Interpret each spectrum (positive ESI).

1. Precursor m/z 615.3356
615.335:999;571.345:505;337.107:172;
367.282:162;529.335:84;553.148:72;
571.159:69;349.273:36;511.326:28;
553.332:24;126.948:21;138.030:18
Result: Ion C29H52NaO12+, likely [M+Na]+ of C29H52O12; structure open. A better scan would help confirm this. Retention time: 6.1 min.
Annotated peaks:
- m/z 367.282 C20H40NaO4+
- m/z 529.335 C26H50NaO9+ loss of C3H2O3
- m/z 571.345 C28H52NaO10+ loss of CO2
- m/z 615.335 C29H52NaO12+ precursor

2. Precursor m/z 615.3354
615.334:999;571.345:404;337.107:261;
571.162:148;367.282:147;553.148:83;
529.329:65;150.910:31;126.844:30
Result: Tentative composition C29H52NaO12+. A better scan would help confirm this. Retention time: 6.1 min.

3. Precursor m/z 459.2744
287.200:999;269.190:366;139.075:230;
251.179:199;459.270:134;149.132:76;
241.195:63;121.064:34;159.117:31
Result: Ion C27H39O6+, likely [M+H]+ of C27H38O6; structure open. Likely class: Steroids and steroid derivatives. Retention time: 6.0 min.
Annotated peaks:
- m/z 139.075 C8H11O2+
- m/z 149.132 C11H17+
- m/z 241.195 C18H25+
- m/z 251.179 C19H23+
- m/z 269.190 C19H25O+
- m/z 287.200 C19H27O2+
- m/z 459.270 C27H39O6+ precursor

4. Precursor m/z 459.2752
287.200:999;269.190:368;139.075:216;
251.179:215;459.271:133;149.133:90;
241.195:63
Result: Ion C27H39O6+, likely [M+H]+ of C27H38O6; structure open. Likely class: Steroids and steroid derivatives. Retention time: 6.0 min.
Annotated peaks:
- m/z 139.075 C8H11O2+
- m/z 149.133 C11H17+
- m/z 241.195 C18H25+
- m/z 251.179 C19H23+
- m/z 269.190 C19H25O+
- m/z 287.200 C19H27O2+
- m/z 459.271 C27H39O6+ precursor

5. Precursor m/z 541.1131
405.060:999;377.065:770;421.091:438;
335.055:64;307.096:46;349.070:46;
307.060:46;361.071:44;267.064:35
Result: Ion C30H21O10+, likely [M+H]+ of C30H20O10; structure open. Retention time: 6.1 min.
Annotated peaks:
- m/z 307.060 C18H11O5+
- m/z 307.096 C19H15O4+
- m/z 335.055 C19H11O6+
- m/z 349.070 C20H13O6+
- m/z 361.071 C21H13O6+
- m/z 377.065 C21H13O7+
- m/z 405.060 C22H13O8+
- m/z 421.091 C23H17O8+

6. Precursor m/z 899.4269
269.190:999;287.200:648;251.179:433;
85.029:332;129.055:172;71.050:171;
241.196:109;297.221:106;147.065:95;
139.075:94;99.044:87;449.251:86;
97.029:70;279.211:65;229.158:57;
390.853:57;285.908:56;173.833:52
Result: Tentative composition C44H67O19+. Retention time: 6.0 min.
Annotated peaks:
- m/z 71.050 C4H7O+
- m/z 85.029 C4H5O2+
- m/z 97.029 C5H5O2+
- m/z 99.044 C5H7O2+
- m/z 129.055 C6H9O3+
- m/z 139.075 C8H11O2+
- m/z 147.065 C6H11O4+
- m/z 229.158 C16H21O+
- m/z 241.196 C18H25+
- m/z 251.179 C19H23+
- m/z 269.190 C19H25O+
- m/z 279.211 C21H27+
- m/z 287.200 C19H27O2+
- m/z 297.221 C21H29O+

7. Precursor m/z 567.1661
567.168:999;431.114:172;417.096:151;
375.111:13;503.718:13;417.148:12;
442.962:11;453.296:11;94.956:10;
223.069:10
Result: Ranked ion formulas (unconfirmed): C28H32NaO9S+, score 0.11. Retention time: 6.0 min.

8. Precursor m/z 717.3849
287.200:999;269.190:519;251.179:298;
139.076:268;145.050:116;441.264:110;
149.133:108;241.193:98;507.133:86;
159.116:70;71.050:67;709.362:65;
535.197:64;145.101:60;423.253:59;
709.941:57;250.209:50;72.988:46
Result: By mass alone: 159.116 C12H15+, 149.133 C11H17+, 145.101 C11H13+, 139.076 C8H11O2+, 71.050 C4H7O+. Ranked ion formulas (unconfirmed): C39H57O12+, score 0.37. Retention time: 6.1 min.

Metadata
Organism or sample type: Arisaema triphyllum
Instrument: Orbitrap Fusion
Material: leaf
Setting: botanical garden, adult live plants
Title: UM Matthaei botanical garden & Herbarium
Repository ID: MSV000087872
